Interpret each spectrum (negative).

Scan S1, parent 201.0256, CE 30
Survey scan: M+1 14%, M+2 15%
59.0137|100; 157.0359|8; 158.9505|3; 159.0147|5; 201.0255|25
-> Formula candidates: C5H5N4O5-, score 0.19. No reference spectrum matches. Retention 1107 s.

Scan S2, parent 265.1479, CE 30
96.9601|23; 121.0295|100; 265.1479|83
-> Ion formula C12H25O4S-; adduct and structure open. The spectrum may be mixed. Retention 1127 s.

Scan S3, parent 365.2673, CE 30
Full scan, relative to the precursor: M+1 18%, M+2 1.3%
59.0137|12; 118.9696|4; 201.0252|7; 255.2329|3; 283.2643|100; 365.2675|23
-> Low-mass fragments fit 59.0137 C2H3O2-. No confident formula. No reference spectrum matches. Retention 1119 s.

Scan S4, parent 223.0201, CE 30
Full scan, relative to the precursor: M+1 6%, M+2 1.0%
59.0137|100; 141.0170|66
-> Probably not a sample metabolite as such: salt cluster ion, C6H9O6Na2-. Confidence 0.97. Retention 1107 s.

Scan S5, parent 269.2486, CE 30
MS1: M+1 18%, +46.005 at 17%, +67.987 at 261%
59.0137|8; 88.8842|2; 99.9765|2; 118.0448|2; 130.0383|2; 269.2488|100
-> Best ion formula, uncertain: C17H33O2-. Retention 1117 s.

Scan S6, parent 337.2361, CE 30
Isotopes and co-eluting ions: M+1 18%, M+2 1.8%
59.0137|15 <C2H3O2->; 255.2331|100 <C16H31O2- (C2H3NaO2 lost)>; 337.2370|19 <precursor>
-> Best ion formula, uncertain: C18H34NaO4-. This ion alone may not settle the call. Confidence 0.80. Retention 1122 s.

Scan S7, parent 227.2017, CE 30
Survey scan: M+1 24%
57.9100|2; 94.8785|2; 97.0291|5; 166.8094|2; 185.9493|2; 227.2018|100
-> Best ion formula, uncertain: C14H27O2-. Retention 1125 s.

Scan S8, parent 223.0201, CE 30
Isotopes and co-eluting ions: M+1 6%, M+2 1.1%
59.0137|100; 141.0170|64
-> Probably not a sample metabolite as such: salt cluster ion, C6H9O6Na2-. Confidence 0.97. Retention 1128 s.

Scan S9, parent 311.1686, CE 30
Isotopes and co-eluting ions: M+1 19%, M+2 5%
61.9884|1; 97.0311|1; 180.0273|1; 183.0123|3 <C8H7O3S->; 184.0202|1 <C8H8O3S-•>; 311.1688|100 <precursor>
-> Best ion formula, uncertain: C17H27O3S-. Class: Benzene and substituted derivatives. Confidence 0.82. Retention 1117 s.

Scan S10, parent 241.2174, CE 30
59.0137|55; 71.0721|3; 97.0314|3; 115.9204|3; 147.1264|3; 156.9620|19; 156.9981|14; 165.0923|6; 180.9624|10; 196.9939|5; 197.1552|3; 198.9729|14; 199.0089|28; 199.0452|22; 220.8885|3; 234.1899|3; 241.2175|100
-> Ion C15H29O2-, likely [M-H]- of C15H30O2; structure open. The spectrum may be mixed. Retention 1114 s.

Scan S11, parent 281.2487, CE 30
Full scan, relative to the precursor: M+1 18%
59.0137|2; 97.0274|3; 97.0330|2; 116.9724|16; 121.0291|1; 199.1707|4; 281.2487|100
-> Best ion formula, uncertain: C18H33O2-. Retention 1112 s.

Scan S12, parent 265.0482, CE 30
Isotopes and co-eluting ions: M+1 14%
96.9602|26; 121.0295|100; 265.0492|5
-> Formula candidates: C11H9N2O6-, score 0.15. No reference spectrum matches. Retention 1129 s.

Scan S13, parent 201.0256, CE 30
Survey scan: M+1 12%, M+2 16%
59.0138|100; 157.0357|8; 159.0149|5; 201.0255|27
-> Formula candidates: C5H5N4O5-, score 0.20. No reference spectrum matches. Retention 1119 s.

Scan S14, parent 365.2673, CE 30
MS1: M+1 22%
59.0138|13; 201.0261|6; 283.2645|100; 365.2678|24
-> Low-mass fragments fit 59.0138 C2H3O2-. Formula candidates: C20H36F3O2-, score 0.26. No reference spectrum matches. Retention 1108 s.

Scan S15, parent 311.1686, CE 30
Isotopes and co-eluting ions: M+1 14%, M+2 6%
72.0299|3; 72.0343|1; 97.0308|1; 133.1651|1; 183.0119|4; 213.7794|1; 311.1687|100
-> Ion C17H27O3S-, likely [M-H]- of C17H28O3S; structure open. Retention 1107 s.

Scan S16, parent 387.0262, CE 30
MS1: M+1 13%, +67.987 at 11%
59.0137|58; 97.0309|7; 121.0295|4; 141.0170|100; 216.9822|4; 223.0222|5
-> Probably not a sample metabolite as such: salt cluster ion, C10H15O10Na4-. Confidence 0.86. Retention 1120 s.

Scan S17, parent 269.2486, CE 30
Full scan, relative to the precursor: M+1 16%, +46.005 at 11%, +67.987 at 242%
59.0137|5 <C2H3O2->; 97.0289|3; 269.2485|100 <precursor>
-> Best ion formula, uncertain: C17H33O2-. A better scan would help confirm this. Confidence 0.85. Retention 1128 s.

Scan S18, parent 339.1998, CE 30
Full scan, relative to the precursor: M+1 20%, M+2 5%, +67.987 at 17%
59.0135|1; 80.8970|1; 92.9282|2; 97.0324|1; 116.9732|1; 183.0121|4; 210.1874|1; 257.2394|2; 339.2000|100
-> Best ion formula, uncertain: C19H31O3S-. Retention 1118 s.

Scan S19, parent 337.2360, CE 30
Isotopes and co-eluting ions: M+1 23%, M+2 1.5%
59.0138|14 <C2H3O2->; 255.2331|100 <C16H31O2- (C2H3NaO2 lost)>; 337.2369|17 <precursor>
-> Best ion formula, uncertain: C18H34NaO4-. This ion alone may not settle the call. Confidence 0.74. Retention 1111 s.

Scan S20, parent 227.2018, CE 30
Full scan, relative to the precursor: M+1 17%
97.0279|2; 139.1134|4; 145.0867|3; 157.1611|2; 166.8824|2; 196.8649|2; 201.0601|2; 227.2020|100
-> Best ion formula, uncertain: C14H27O2-. Retention 1114 s.

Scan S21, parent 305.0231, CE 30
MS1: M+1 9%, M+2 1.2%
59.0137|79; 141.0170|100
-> Probably not a sample metabolite as such: salt cluster ion, C8H12O8Na3-. Confidence 0.96. Retention 1124 s.

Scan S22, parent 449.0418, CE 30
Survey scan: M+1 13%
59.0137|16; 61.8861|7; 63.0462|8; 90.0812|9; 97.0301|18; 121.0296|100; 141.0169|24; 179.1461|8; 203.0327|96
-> Low-mass fragments fit 97.0301 C5H5O2-, 63.0462 C2H7O2-, 59.0137 C2H3O2-. No confident formula. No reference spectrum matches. Retention 1110 s.

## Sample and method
Species: Mus musculus
Instrument: Thermo Q Exactive Plus Orbitrap
Time: 48 hours after transfection
Material: Neuro2A cells
Method: negative ionization, reversed phase lipidomics
Strain: N2A Piezo1 knockout cell line
Run details: chromatography: Reversed phase; Agilent InfinityLab Poroshell 120 EC-C18 (100 x 3mm,2.7um)
Dataset: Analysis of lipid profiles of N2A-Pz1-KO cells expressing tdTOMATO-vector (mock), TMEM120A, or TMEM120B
